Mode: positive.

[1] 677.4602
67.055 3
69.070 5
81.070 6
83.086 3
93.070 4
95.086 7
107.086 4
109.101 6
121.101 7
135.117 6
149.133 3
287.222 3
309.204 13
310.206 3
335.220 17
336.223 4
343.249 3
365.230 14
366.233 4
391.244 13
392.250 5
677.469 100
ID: Small ions: 109.101 C8H13+, 107.086 C8H11+, 95.086 C7H11+, 93.070 C7H9+, 83.086 C6H11+, 81.070 C6H9+, 69.070 C5H9+, 67.055 C5H7+. No formula scored well. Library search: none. tR 7.5 min.

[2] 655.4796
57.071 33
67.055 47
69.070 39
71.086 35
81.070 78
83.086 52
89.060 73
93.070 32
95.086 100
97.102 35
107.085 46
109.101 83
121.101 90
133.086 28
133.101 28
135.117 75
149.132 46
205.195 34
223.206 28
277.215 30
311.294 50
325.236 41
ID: Small ions: 109.101 C8H13+, 107.085 C8H11+, 97.102 C7H13+, 95.086 C7H11+, 93.070 C7H9+, 89.060 C4H9O2+, 83.086 C6H11+, 81.070 C6H9+, 71.086 C5H11+, 69.070 C5H9+, 67.055 C5H7+, 57.071 C4H9+. Possible markers: 89.060 (polyethylene glycol unit). No formula scored well. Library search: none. tR 7.5 min.

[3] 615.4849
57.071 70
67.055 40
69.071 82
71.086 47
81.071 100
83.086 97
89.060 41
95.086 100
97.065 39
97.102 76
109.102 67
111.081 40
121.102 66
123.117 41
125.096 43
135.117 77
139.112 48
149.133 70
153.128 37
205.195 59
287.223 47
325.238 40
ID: Small ions: 153.128 C10H17O+, 139.112 C9H15O+, 125.096 C8H13O+, 111.081 C7H11O+, 109.102 C8H13+, 97.102 C7H13+, 97.065 C6H9O+, 95.086 C7H11+, 89.060 C4H9O2+, 83.086 C6H11+, 81.071 C6H9+, 71.086 C5H11+, 69.071 C5H9+, 67.055 C5H7+, 57.071 C4H9+. Possible markers: 89.060 (polyethylene glycol unit). No formula scored well. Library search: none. tR 7.6 min.

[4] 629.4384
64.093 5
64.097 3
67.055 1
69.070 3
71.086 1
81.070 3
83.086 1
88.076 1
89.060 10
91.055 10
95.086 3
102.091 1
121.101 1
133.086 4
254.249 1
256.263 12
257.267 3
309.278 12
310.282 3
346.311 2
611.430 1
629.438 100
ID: Small ions: 102.091 C5H12NO+, 95.086 C7H11+, 91.055 C7H7+, 89.060 C4H9O2+, 88.076 C4H10NO+, 83.086 C6H11+, 81.070 C6H9+, 71.086 C5H11+, 69.070 C5H9+, 67.055 C5H7+. Possible markers: 91.055 (benzyl or tropylium), 89.060 (polyethylene glycol unit). No formula scored well. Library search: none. tR 7.6 min.

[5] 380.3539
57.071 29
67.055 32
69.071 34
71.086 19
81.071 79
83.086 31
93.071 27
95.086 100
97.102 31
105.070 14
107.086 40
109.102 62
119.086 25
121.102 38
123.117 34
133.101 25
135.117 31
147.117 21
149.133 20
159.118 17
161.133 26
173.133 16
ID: Small ions: 119.086 C9H11+, 109.102 C8H13+, 107.086 C8H11+, 105.070 C8H9+, 97.102 C7H13+, 95.086 C7H11+, 93.071 C7H9+, 83.086 C6H11+, 81.071 C6H9+, 71.086 C5H11+, 69.071 C5H9+, 67.055 C5H7+. No formula scored well. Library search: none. tR 7.7 min.

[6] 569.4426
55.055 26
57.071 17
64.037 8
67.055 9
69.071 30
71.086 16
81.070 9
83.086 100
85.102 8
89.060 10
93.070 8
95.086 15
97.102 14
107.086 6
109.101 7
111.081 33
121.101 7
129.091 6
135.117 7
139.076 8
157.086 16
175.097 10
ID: Small ions: 111.081 C7H11O+, 109.101 C8H13+, 107.086 C8H11+, 97.102 C7H13+, 95.086 C7H11+, 93.070 C7H9+, 89.060 C4H9O2+, 85.102 C6H13+, 83.086 C6H11+, 81.070 C6H9+, 71.086 C5H11+, 69.071 C5H9+, 67.055 C5H7+, 57.071 C4H9+, 55.055 C4H7+. No formula scored well. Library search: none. tR 7.7 min.

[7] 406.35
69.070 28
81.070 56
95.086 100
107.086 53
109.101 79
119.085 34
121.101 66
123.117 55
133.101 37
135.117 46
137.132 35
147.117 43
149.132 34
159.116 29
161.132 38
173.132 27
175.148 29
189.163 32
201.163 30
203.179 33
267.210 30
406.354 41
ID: Small ions: 137.132 C10H17+, 119.085 C9H11+, 109.101 C8H13+, 107.086 C8H11+, 95.086 C7H11+, 81.070 C6H9+, 69.070 C5H9+. No formula scored well. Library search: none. tR 8.0 min.

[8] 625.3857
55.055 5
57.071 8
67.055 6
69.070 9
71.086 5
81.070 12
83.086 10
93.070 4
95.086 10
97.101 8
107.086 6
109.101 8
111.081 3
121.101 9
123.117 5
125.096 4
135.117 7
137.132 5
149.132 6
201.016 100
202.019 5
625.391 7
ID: Small ions: 137.132 C10H17+, 109.101 C8H13+, 107.086 C8H11+, 97.101 C7H13+, 95.086 C7H11+, 83.086 C6H11+, 81.070 C6H9+, 69.070 C5H9+, 67.055 C5H7+, 57.071 C4H9+, 55.055 C4H7+. No formula scored well. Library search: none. tR 8.0 min.

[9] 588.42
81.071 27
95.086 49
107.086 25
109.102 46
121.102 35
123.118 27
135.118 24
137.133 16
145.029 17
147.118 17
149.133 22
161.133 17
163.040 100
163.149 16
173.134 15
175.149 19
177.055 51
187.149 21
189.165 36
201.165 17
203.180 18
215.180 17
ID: Small ions: 137.133 C10H17+, 109.102 C8H13+, 107.086 C8H11+, 95.086 C7H11+, 81.071 C6H9+. No formula scored well. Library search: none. tR 8.0 min.

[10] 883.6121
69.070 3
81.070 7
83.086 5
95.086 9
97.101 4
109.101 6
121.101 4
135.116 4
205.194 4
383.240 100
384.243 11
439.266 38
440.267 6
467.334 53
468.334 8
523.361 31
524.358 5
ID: Small ions: 109.101 C8H13+, 95.086 C7H11+, 81.070 C6H9+. No formula scored well. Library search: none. tR 8.2 min.

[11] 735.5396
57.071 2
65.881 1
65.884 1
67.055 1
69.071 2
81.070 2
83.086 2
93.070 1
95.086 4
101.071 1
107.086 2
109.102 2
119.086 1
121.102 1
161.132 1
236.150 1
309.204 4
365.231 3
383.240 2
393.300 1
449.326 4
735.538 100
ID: Small ions: 119.086 C9H11+, 109.102 C8H13+, 107.086 C8H11+, 101.071 C4H9N2O+, 95.086 C7H11+, 93.070 C7H9+, 83.086 C6H11+, 81.070 C6H9+, 69.071 C5H9+, 67.055 C5H7+, 57.071 C4H9+. No formula scored well. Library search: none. tR 8.5 min.

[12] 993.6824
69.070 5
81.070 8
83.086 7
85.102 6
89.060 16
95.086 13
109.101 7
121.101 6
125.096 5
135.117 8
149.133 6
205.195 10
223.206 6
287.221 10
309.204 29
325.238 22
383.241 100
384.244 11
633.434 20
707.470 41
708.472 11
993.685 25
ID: Small ions: 125.096 C8H13O+, 109.101 C8H13+, 95.086 C7H11+, 89.060 C4H9O2+, 85.102 C6H13+, 83.086 C6H11+, 81.070 C6H9+, 69.070 C5H9+. Possible markers: 89.060 (polyethylene glycol unit). No formula scored well. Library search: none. tR 8.5 min.

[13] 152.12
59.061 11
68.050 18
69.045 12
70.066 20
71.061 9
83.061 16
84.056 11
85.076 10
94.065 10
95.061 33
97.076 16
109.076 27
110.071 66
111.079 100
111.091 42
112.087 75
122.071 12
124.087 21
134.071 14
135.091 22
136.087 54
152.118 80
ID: Small ions: 136.087 C7H10N3+, 124.087 C6H10N3+, 122.071 C6H8N3+, 110.071 C5H8N3+, 109.076 C6H9N2+, 97.076 C5H9N2+, 95.061 C5H7N2+, 94.065 C6H8N+, 85.076 C4H9N2+, 83.061 C4H7N2+, 71.061 C3H7N2+, 70.066 C4H8N+, 69.045 C3H5N2+, 68.050 C4H6N+, 59.061 C2H7N2+. Possible markers: 110.071 (histidine immonium), 70.066 (proline immonium). No formula scored well. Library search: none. tR 10.1 min.

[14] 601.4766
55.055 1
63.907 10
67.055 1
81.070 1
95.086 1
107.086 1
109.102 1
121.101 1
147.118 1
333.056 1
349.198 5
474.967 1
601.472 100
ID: Small ions: 109.102 C8H13+, 107.086 C8H11+, 95.086 C7H11+, 81.070 C6H9+, 67.055 C5H7+, 55.055 C4H7+. No formula scored well. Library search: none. tR 10.1 min.

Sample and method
Organism: Euphorbiaceae
Mass spectrometer: Q-Exactive Plus
Preparation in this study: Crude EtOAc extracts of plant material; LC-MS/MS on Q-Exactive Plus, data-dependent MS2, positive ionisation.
Method: Q-Exactive Plus, ddMS2, positive mode
Extract: ethyl acetate
Material: plant crude extract
Setting: New Caledonia
Dataset: New Caledonian Euphorbiaceae part2
Repository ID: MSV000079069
